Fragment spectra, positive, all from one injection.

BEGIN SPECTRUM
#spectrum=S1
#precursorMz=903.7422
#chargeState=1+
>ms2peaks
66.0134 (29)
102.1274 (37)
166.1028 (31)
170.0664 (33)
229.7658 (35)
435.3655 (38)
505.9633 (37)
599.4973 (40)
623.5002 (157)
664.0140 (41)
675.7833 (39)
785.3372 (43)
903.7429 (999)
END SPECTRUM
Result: The ion is C57H100NaO6+. This ion alone may not settle the call.

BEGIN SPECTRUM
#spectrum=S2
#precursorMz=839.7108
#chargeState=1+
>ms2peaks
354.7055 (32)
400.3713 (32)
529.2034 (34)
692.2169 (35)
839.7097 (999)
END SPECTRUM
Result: The ion is C52H96NaO6+. This ion alone may not settle the call.

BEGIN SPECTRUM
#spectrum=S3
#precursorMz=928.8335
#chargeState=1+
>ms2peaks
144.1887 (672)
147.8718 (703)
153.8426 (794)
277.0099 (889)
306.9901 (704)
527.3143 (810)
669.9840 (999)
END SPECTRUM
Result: Ion formula probably C59H110NO6+. Much of the strong signal is not assigned to this ion.

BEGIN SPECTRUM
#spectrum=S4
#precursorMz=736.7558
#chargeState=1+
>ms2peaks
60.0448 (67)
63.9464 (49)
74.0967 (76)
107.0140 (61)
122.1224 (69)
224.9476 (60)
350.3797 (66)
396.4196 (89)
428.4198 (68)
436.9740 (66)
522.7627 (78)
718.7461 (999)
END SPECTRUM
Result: Tentatively the lipid Cer 48:0;O2 (C48H97NO3, [M+H]+). Estimated probability 0.68.
Peak assignments: 60.0448 C2H6NO+ | 74.0967 C4H12N+ | 396.4196 C26H54NO+ | 718.7461 C48H96NO2+ (loss of H2O)

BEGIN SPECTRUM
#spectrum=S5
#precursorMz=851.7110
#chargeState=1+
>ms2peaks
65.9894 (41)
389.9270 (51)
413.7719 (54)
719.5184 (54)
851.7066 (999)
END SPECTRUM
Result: The ion is C53H96NaO6+. This ion alone may not settle the call.

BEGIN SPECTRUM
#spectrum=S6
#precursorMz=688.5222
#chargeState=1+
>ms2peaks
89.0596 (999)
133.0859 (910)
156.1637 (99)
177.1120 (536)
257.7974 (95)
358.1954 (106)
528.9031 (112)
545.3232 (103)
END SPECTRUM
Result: [M+NH4]+ of C34H70O12; a weak lead is CCCCCCCCCCCCOCCOCCOCCOCCOCCOCCOCCOCCOCCOCCOCCO or something close to it. Class: Organooxygen compounds. Estimated probability 0.67.
Peak assignments: 89.0596 C4H9O2+ | 133.0859 C6H13O3+ | 177.1120 C8H17O4+
Ranked candidates for C34H70O12 [M+NH4]+: CCCCCCCCCCCCOCCOCCOCCOCCOCCOCCOCCOCCOCCOCCOCCO: 67% | not listed: 33%

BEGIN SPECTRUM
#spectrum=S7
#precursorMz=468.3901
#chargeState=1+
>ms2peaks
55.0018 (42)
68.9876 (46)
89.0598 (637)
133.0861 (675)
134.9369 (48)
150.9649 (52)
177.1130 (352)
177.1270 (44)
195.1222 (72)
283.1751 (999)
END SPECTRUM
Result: Likely formula C24H50O7 ([M+NH4]+, ion C24H54NO7+). Estimated probability 0.83.
Peak assignments: 177.1270 C12H17O+ | 195.1222 C8H19O5+ | 283.1751 C12H27O7+ (loss of C12H27N)
Ranked candidates for C24H50O7 [M+NH4]+: Hexaethylene glycol monododecyl ether, CCCCCCCCCCCCOCCOCCOCCOCCOCCOCCO: 38% | CCCCCCCCCCC(C)OCCOCCOCCOCCOCCOCCO (in silico): 5% | not listed: 57%

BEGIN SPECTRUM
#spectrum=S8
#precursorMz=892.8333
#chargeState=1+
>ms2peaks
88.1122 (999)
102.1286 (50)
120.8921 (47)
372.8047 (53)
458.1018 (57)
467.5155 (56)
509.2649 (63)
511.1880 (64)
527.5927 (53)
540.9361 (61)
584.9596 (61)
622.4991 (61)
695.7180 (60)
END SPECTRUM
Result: Ion formula probably C56H110NO6+. Estimated probability 0.76.

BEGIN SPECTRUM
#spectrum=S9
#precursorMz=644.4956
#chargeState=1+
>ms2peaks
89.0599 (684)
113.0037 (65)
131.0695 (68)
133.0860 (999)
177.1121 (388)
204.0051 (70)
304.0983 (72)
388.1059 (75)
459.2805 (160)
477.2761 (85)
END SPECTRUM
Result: Likely formula C32H66O11 ([M+NH4]+, ion C32H70NO11+). Class: Organooxygen compounds. Estimated probability 0.87.
Peak assignments: 89.0599 C4H9O2+ | 131.0695 C6H11O3+ | 133.0860 C6H13O3+ | 177.1121 C8H17O4+ | 459.2805 C20H43O11+ (loss of C12H27N)
Ranked candidates for C32H66O11 [M+NH4]+: CCCCCCCCCCCCOCCOCCOCCOCCOCCOCCOCCOCCOCCOCCO: 37% | CC(C)CC(C)CC(CC(C)C)OCCOCCOCCOCCOCCOCCOCCOCCOCCOCCO: 6% | CCCCCCCCCCC(C)OCCOCCOCCOCCOCCOCCOCCOCCOCCOCCO (in silico): 4% | not listed: 53%

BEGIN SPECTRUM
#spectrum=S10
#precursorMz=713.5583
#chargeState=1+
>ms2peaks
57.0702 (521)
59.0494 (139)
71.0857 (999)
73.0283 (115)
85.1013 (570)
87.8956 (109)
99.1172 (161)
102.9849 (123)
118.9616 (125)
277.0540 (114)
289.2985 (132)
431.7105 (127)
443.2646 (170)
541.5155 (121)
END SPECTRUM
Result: By mass alone: 99.1172 C7H15+, 85.1013 C6H13+, 73.0283 C3H5O2+, 71.0857 C5H11+, 59.0494 C3H7O+, 57.0702 C4H9+.

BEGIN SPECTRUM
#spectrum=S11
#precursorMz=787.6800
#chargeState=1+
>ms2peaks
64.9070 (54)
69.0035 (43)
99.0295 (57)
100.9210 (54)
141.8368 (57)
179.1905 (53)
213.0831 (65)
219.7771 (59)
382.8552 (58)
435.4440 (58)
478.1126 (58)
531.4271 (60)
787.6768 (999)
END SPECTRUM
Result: The ion is C48H92NaO6+. This ion alone may not settle the call.

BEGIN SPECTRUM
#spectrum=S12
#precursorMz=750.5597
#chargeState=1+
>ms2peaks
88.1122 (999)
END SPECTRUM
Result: Candidate ion formulas, none certain: C47H77NO4P+ 0.16. By mass alone: 88.1122 C5H14N+.

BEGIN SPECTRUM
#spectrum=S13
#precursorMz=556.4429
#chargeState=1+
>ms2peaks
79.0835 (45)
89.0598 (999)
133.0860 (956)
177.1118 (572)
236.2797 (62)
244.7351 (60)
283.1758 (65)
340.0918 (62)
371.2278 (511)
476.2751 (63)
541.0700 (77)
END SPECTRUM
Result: Likely Octaethylene glycol monododecyl ether, CCCCCCCCCCCCOCCOCCOCCOCCOCCOCCOCCOCCO or a close isomer (C28H58O9, [M+NH4]+). Estimated probability 0.74.
Peak assignments: 89.0598 C4H9O2+ | 133.0860 C6H13O3+ | 177.1118 C8H17O4+ | 283.1758 C12H27O7+ | 371.2278 C16H35O9+ (loss of C12H27N)
Ranked candidates for C28H58O9 [M+NH4]+: Octaethylene glycol monododecyl ether, CCCCCCCCCCCCOCCOCCOCCOCCOCCOCCOCCOCCO: 74% | not listed: 26%

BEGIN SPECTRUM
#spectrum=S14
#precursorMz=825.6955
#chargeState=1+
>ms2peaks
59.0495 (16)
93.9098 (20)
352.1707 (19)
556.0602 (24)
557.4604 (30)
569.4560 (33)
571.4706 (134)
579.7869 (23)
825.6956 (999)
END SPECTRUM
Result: Ion formula probably C51H94NaO6+.
Peak assignments: 59.0495 C3H7O+ | 569.4560 C35H62NaO4+ | 571.4706 C35H64NaO4+ | 825.6956 C51H94NaO6+ (precursor)

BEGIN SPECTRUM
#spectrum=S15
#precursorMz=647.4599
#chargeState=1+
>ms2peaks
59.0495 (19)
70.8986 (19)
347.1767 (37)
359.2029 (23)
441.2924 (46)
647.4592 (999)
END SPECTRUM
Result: Likely Irgafos 168, CC(C)(C)c1ccc(OP(Oc2ccc(C(C)(C)C)cc2C(C)(C)C)Oc2ccc(C(C)(C)C)cc2C(C)(C)C)c(C(C)(C)C)c1 (C42H63O3P, [M+H]+). Class: Benzene and substituted derivatives. Estimated probability 0.80.
Peak assignments: 347.1767 C20H28O3P+ | 647.4592 C42H64O3P+ (precursor)
Ranked candidates for C42H63O3P [M+H]+: Irgafos 168, CC(C)(C)c1ccc(OP(Oc2ccc(C(C)(C)C)cc2C(C)(C)C)Oc2ccc(C(C)(C)C)cc2C(C)(C)C)c(C(C)(C)C)c1: 80% | not listed: 20%

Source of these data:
Organism or sample type: Homo sapiens
Mass spectrometer: Thermo Q Exactive Orbitrap
Extract: butanol-methanol (1:1)
Material: LNCaP AI cells
Method: positive polarity, reversed-phase C18
This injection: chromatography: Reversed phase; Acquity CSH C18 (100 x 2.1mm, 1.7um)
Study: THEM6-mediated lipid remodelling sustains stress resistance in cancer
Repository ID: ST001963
